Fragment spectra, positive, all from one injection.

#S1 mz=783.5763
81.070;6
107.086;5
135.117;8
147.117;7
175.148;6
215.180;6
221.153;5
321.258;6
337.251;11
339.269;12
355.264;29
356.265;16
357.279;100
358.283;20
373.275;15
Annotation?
[M+H]+ of C48H78O8; a weak lead is CC(CCC(=O)O)C1CCC2C3C(O)CC4CC(OC(=O)CCC(C)C5CCC6C7C(O)CC8CC(O)CCC8(C)C7CC(O)C56C)CCC4(C)C3CCC12C or something close to it. Retention time: 5.0 min.
Chance of each structure for C48H78O8 [M+H]+: CC(CCC(=O)O)C1CCC2C3C(O)CC4CC(OC(=O)CCC(C)C5CCC6C7C(O)CC8CC(O)CCC8(C)C7CC(O)C56C)CCC4(C)C3CCC12C 0.38; CC(CCC(=O)OC1CCC2(C)C(C1)CC(O)C1C2CC(O)C2(C)C(C(C)CCC(=O)O)CCC12)C1CCC2C3CCC4CC(O)CCC4(C)C3CC(O)C12C 0.10; CC(CCC(=O)OC1CCC2(C)C(C1)CC(O)C1C2CC(O)C2(C)C(C(C)CCC(=O)O)CCC12)C1CCC2C3C(O)CC4CC(O)CCC4(C)C3CCC12C 0.07; none of these 0.45

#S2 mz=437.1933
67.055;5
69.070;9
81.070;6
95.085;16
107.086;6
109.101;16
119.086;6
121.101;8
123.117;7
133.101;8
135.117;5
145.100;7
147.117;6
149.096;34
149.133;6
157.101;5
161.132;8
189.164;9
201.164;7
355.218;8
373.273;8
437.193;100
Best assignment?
Tentative composition C24H30NaO6+. This scan alone may not settle the call. Retention time: 5.0 min.

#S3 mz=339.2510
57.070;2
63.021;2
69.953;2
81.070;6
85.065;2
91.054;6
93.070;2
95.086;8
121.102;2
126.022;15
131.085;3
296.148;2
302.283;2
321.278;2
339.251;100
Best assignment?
Tentative composition C18H36NaO4+. Retention time: 5.1 min.

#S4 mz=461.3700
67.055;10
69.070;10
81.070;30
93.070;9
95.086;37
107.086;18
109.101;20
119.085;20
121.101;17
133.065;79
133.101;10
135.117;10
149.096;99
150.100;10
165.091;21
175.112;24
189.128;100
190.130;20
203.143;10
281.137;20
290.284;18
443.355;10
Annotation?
Candidate ion formulas, none certain: C28H49N2O3+ 0.14. By mass alone: 109.101 C8H13+, 95.086 C7H11+, 81.070 C6H9+. Retention time: 5.1 min.

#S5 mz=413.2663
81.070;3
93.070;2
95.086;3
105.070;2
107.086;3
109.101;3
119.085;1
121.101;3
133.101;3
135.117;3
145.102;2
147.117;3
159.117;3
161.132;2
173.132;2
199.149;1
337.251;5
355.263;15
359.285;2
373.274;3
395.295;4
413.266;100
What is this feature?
[M+Na]+ of C24H38O4; a weak lead is 7alpha-hydroxy-3-oxo-5beta-cholan-24-oate, CC(CCC(=O)O)C1CCC2C3C(O)CC4CC(=O)CCC4(C)C3CCC12C or something close to it. This scan alone may not settle the call. Retention time: 5.0 min.
Chance of each structure for C24H38O4 [M+Na]+: Apocholic acid, CC(CCC(=O)O)C1CCC2=C3CCC4CC(O)CCC4(C)C3CC(O)C21C 0.13; 7alpha-hydroxy-3-oxo-5beta-cholan-24-oate, CC(CCC(=O)O)C1CCC2C3C(O)CC4CC(=O)CCC4(C)C3CCC12C 0.07; 3beta,6beta-Dihydroxychol-4-en-24-oic Acid, CC(CCC(=O)O)C1CCC2C3CC(O)C4=CC(O)CCC4(C)C3CCC12C 0.04; COC(=O)CC(C)C1CCC2C3C(O)CC4CC(=O)CCC4(C)C3CCC12C 0.03; none of these 0.73

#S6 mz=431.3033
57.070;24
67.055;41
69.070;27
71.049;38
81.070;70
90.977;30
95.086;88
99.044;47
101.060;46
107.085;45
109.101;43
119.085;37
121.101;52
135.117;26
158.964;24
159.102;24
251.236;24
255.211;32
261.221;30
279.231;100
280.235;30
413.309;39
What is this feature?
By mass alone: 121.101 C9H13+, 95.086 C7H11+, 81.070 C6H9+. Retention time: 5.1 min.

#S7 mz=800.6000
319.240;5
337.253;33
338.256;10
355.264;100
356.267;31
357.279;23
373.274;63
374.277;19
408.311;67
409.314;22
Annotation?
Tentative composition C48H82NO8+. Another ion of the same compound would help confirm this. Retention time: 5.0 min.

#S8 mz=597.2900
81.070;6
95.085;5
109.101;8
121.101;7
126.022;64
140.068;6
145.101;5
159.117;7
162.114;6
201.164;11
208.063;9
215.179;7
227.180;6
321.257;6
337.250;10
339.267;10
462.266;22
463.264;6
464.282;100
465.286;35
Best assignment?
[M+NH4]+ of C26H45NO9S2; a weak lead is Taurochenodeoxycholic acid 3-sulfate, CC(CCC(=O)NCCS(=O)(=O)O)C1CCC2C3C(O)CC4CC(OS(=O)(=O)O)CCC4(C)C3CCC12C or something close to it. This scan alone may not settle the call. Retention time: 4.9 min.
Chance of each structure for C26H45NO9S2 [M+NH4]+: Taurochenodeoxycholic acid 3-sulfate, CC(CCC(=O)NCCS(=O)(=O)O)C1CCC2C3C(O)CC4CC(OS(=O)(=O)O)CCC4(C)C3CCC12C 0.21; Taurochenodeoxycholic acid 7-sulfate, CC(CCC(=O)NCCS(=O)(=O)O)C1CCC2C3C(OS(=O)(=O)O)CC4CC(O)CCC4(C)C3CCC12C 0.07; taurodeoxycholic acid 3-sulfate, CC(CCC(=O)NCCS(=O)(=O)O)C1CCC2C3CCC4CC(OS(=O)(=O)O)CCC4(C)C3CC(O)C12C 0.05; none of these 0.67

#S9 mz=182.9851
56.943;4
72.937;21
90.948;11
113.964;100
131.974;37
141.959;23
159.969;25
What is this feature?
Reads as inorganic or metal-containing ion. Retention time: 5.1 min.

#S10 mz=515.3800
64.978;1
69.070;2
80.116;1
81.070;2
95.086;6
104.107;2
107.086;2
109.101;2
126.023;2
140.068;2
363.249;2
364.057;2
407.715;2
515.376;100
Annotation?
By mass alone: 104.107 C5H14NO+, 95.086 C7H11+, 81.070 C6H9+. Retention time: 5.0 min.

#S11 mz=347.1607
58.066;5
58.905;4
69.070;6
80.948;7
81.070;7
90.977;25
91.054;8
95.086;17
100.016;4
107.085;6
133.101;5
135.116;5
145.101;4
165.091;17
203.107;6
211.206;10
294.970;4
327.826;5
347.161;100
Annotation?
Tentative composition C18H23N2O5+. The call may need more than this one scan. Retention time: 5.1 min.

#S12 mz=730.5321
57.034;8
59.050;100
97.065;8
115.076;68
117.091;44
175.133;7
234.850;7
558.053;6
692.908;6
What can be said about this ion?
Tentative composition C36H76NO13+. Retention time: 5.1 min.
Chance of each structure for C36H72O13 [M+NH4]+: CC(O)COC(C)COC(C)COC(C)COC(C)COC(C)COC(C)COC(C)COC(C)COC(C)COC(C)COCC1CO1 (in silico) 0.12; none of these 0.88

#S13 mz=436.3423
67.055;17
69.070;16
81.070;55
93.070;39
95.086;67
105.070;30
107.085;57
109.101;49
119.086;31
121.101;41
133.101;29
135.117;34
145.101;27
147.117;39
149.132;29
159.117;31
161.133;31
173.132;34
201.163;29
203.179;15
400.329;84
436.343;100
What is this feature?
Tentative composition C26H46NO4+. Retention time: 5.0 min.

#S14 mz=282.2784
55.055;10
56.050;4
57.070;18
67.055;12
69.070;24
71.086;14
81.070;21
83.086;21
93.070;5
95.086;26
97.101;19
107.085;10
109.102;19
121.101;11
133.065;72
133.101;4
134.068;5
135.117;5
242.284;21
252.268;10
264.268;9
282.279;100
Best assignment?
The ion is C18H36NO+. Retention time: 5.0 min.

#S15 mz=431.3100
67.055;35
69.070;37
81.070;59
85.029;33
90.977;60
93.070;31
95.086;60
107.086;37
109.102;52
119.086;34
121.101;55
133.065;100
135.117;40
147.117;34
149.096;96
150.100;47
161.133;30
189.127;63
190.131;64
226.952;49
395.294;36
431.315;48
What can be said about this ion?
Ion C22H43N2O6+, likely [M+H]+ of C22H42N2O6; structure open. Class: Carboxylic acids and derivatives. This scan alone may not settle the call. Retention time: 5.1 min.
Chance of each structure for C22H42N2O6 [M+H]+: N-3-hydroxy-13-methyl-hexadecanoyl glycyl-serine, CC(C)CCCCCCCCCCCC(O)CC(=O)NCC(=O)NC(CO)C(=O)O 0.30; CCCCCCCCCCCCCCC(O)CC(=O)NCC(=O)NC(CO)C(=O)O (in silico) 0.03; CCCC(C)CCCCCCCCCC(O)CC(=O)NCC(=O)NC(CO)C(=O)O 0.03; none of these 0.64

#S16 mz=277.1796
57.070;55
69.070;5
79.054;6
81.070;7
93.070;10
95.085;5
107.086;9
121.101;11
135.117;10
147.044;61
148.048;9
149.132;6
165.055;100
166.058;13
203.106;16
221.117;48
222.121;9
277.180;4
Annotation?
[M+H]+ of C17H24O3; best candidate, uncertain: 3,5-Di-tert-butyl-4-hydroxycinnamic acid, (E)-, CC(C)(C)c1cc(C=CC(=O)O)cc(C(C)(C)C)c1O. Class: Cinnamic acids and derivatives. Retention time: 5.1 min.
Chance of each structure for C17H24O3 [M+H]+: 3,5-Di-tert-butyl-4-hydroxycinnamic acid, (E)-, CC(C)(C)c1cc(C=CC(=O)O)cc(C(C)(C)C)c1O 0.69; 6,8-ditert-butyl-2-hydroxy-2,3-dihydrochromen-4-one, CC(C)(C)c1cc2c(c(C(C)(C)C)c1)OC(O)CC2=O 0.04; none of these 0.27

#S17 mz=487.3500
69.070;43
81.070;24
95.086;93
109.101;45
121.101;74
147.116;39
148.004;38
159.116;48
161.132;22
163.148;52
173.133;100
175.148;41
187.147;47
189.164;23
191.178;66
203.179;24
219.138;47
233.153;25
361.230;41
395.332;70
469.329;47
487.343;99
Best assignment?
By mass alone: 173.133 C13H17+, 121.101 C9H13+, 95.086 C7H11+. Retention time: 5.1 min.

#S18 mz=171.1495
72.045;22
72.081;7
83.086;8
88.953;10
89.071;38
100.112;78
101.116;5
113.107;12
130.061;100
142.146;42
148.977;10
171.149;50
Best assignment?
Ion C9H19N2O+, likely [M+H]+ of C9H18N2O; structure open. Retention time: 4.9 min.

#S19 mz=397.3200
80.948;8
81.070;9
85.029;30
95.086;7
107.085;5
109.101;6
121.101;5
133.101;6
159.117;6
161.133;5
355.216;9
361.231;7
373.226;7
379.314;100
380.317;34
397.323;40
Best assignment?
Candidate ion formulas, none certain: C26H41N2O+ 0.15. By mass alone: 95.086 C7H11+, 85.029 C4H5O2+, 81.070 C6H9+. Retention time: 5.1 min.

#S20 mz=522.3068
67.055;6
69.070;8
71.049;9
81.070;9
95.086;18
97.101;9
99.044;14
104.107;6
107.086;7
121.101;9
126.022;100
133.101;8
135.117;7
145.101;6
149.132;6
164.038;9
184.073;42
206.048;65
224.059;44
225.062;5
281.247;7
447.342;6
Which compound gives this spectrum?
By mass alone: 121.101 C9H13+, 95.086 C7H11+, 81.070 C6H9+. Retention time: 5.0 min.

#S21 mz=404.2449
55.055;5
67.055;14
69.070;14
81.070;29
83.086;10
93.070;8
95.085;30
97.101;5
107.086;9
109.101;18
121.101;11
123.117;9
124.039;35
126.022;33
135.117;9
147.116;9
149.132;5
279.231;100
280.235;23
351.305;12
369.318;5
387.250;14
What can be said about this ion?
Tentative composition C20H38NO5S+. Retention time: 4.9 min.

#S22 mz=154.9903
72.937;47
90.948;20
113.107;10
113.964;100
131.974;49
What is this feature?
Reads as inorganic or metal-containing ion. Retention time: 5.1 min.

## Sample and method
Source: Mus musculus
Acquired on: Q Exactive
Preparation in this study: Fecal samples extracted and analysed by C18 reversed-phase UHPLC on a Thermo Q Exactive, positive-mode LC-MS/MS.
Sample metadata: treatment: control (no sleep disruption); time: day 4 of sleep disruption; strain: C57BL/6N; method: C18 RP UHPLC, Q Exactive, positive mode; medium: high-fat diet; latitude and longitude as deposited: 42.06 N, 87.67 W; material: feces
Project: ONR MouseStudy
Repository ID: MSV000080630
